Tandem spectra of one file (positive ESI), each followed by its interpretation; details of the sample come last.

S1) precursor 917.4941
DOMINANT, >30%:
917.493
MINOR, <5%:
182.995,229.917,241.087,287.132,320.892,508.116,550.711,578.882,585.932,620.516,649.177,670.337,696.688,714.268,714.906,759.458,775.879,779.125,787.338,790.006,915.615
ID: Ion formula probably C50H69N4O12+. Another ion of the same compound would help confirm this. Retention 3.2 min.

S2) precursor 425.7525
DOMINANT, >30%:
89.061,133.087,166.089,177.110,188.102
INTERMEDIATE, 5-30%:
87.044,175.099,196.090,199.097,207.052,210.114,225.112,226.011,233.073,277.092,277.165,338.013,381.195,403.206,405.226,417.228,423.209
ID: By mass alone: 89.061 C4H9O2+, 87.044 C4H7O2+. Retention 3.1 min.

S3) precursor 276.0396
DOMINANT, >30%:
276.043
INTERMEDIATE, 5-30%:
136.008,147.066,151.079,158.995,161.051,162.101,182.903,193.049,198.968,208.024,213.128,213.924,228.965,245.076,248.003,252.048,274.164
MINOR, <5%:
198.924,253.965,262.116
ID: Composition C10H11N3NaO3S+; not identified further. Another ion of the same compound would help confirm this. Retention 2.7 min.

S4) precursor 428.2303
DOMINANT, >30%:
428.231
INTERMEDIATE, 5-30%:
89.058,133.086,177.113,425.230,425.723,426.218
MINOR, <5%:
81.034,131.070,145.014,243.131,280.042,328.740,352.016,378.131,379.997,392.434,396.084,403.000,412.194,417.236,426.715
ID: By mass alone: 145.014 C5H5O5+, 81.034 C5H5O+. Retention 3.2 min.

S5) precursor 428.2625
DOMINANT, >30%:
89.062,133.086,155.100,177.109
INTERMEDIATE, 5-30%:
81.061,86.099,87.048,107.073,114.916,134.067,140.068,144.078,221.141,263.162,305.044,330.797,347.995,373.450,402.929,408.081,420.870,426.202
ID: Ion formula probably C22H38NO7+. The call may need more than this one scan. Much of the strong signal is not assigned to this ion. Retention 3.2 min.

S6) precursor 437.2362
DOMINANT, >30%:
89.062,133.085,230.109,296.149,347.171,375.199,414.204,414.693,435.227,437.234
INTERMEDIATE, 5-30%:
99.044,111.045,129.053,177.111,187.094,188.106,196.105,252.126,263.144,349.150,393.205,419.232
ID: Ion formula probably C18H38NaO10+. Retention 3.1 min.

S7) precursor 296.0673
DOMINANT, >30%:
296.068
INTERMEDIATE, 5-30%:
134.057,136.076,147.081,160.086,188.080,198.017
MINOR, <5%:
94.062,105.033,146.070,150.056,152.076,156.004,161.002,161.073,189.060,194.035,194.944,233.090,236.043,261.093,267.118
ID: Ranked ion formulas (unconfirmed): C11H16NNaO5P+ (84% of fragment height). Retention 3.0 min.

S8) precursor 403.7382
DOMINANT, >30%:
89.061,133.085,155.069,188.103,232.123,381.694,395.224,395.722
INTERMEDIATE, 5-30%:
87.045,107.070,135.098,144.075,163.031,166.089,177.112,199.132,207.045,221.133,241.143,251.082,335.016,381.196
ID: By mass alone: 107.070 C4H11O3+, 87.045 C4H7O2+. Retention 3.1 min.

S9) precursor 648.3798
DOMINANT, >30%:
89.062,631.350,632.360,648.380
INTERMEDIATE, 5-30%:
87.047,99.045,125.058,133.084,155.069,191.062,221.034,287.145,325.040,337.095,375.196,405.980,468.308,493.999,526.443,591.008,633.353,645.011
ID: Ion formula probably C28H58NO15+. Another ion of the same compound would help confirm this. Retention 2.8 min.

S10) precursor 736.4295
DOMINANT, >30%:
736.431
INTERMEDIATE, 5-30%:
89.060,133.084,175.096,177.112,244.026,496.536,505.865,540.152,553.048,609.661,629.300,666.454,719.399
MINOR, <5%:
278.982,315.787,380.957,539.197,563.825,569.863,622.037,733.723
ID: Losses from the precursor: NH3 to 719.399. By mass alone: 89.060 C4H9O2+. Retention 2.9 min.

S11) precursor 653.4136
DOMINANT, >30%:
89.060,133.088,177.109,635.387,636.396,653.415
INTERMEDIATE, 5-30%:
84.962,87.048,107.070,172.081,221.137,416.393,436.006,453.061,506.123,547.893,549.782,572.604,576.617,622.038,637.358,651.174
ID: By mass alone: 107.070 C4H11O3+, 89.060 C4H9O2+. Retention 2.9 min.

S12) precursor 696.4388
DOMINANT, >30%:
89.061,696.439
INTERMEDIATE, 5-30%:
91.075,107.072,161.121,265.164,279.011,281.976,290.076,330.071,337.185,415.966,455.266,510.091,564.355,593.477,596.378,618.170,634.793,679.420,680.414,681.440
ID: Ion formula probably C30H66NO16+. A better scan would help confirm this. Retention 3.0 min.

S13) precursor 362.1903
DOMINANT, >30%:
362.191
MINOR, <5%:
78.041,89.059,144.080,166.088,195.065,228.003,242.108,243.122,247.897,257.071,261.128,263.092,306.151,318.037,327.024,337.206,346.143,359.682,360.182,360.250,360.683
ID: By mass alone: 144.080 C10H10N+, 89.059 C4H9O2+. Retention 3.0 min.

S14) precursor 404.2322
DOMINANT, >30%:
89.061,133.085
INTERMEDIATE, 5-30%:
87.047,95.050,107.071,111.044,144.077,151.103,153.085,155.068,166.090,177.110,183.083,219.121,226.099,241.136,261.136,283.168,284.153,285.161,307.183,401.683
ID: By mass alone: 95.050 C6H7O+, 89.061 C4H9O2+. Retention 3.1 min.

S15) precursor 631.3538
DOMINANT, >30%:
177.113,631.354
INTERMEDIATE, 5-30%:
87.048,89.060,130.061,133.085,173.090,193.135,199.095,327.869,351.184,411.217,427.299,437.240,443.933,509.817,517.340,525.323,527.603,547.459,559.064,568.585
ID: Ion formula probably C28H55O15+. Retention 2.8 min.

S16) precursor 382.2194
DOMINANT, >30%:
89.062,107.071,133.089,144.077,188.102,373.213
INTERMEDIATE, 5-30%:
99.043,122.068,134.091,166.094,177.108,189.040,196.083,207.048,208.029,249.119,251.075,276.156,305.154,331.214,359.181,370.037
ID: Ion formula probably C20H32NO6+. A better scan would help confirm this. Retention 3.0 min.

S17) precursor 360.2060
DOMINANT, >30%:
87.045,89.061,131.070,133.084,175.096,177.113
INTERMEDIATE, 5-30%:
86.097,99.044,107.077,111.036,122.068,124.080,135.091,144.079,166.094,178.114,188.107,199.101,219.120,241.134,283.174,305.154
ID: By mass alone: 135.091 C8H11N2+, 89.061 C4H9O2+, 86.097 C5H12N+. Retention 2.9 min.

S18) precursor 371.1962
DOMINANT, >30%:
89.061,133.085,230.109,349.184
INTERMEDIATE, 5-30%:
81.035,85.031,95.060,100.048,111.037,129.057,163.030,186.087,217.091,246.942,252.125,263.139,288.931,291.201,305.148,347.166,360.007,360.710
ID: By mass alone: 95.060 C5H7N2+. Retention 2.9 min.

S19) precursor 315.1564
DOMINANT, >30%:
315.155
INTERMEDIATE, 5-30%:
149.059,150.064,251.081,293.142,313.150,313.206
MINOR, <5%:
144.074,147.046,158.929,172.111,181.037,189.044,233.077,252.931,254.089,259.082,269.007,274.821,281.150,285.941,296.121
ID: Ion formula probably C17H24NaO4+. Retention 2.8 min.

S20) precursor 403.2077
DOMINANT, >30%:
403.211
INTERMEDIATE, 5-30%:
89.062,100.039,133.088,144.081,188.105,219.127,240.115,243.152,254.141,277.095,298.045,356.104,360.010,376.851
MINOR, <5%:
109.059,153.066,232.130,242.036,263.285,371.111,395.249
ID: By mass alone: 144.081 C10H10N+, 100.039 C4H6NO2+. Retention 3.1 min.

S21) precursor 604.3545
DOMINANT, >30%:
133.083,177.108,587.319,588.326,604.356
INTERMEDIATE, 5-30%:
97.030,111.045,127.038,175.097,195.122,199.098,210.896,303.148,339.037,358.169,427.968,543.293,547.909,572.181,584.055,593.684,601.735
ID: By mass alone: 111.045 C6H7O2+. Retention 2.7 min.

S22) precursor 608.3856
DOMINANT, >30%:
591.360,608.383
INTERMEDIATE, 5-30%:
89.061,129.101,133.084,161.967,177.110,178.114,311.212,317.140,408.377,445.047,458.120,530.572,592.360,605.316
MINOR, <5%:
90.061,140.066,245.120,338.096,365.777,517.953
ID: [M+NH4]+ of C26H54O14, probably HO-PEG13-OH, OCCOCCOCCOCCOCCOCCOCCOCCOCCOCCOCCOCCOCCO. Retention 2.8 min.

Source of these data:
Sample origin: Homo sapiens
Acquired on: impact
Study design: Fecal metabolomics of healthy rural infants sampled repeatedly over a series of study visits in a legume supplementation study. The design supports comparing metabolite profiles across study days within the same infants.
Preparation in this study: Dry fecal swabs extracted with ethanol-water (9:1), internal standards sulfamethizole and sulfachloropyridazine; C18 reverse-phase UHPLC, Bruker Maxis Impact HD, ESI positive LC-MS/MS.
This injection: time: day 6; clinical group: healthy; method: C18 reverse phase, ESI positive, Maxis Impact HD; extract: ethanol-water (9:1); material: feces
Dataset: Malawi Legume Study
Accession: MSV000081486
